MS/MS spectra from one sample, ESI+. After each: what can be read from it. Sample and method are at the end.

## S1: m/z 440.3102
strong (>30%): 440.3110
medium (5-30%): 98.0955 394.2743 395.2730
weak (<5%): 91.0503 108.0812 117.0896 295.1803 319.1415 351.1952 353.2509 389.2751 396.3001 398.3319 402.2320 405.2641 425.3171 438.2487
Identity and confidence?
Small ions: 108.0812 C7H10N+, 98.0955 C6H12N+. No formula scored well. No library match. It comes off at 844 s.

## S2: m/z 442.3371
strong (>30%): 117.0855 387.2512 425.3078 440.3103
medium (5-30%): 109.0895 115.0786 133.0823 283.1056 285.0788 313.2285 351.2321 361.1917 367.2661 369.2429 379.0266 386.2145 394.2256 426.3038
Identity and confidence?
Precursor loses NH3 to 425.3078. No formula scored well. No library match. It comes off at 850 s.

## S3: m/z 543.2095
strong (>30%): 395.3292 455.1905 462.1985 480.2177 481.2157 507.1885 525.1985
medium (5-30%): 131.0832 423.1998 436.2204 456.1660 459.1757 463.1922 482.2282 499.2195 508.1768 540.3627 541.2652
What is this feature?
Precursor loses H2O to 525.1985, 2 H2O to 507.1885, CO2 to 499.2195. Candidate ion formulas, none certain: C31H31N2O7+ (81% of fragment height). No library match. It comes off at 859 s.

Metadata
Organism or sample type: Bacteria (unidentified marine isolate)
Acquired on: micrOTOF-Q II
Preparation in this study: Cultures in A1 liquid medium extracted with ethyl acetate; reverse phase C18 LC-MS on micrOTOF-Q II, electrospray positive mode.
Material: bacterial culture extract
Extract: ethyl acetate
Medium: A1 liquid medium
Method: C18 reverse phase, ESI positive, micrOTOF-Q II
Insecticidal activity class: C
Study: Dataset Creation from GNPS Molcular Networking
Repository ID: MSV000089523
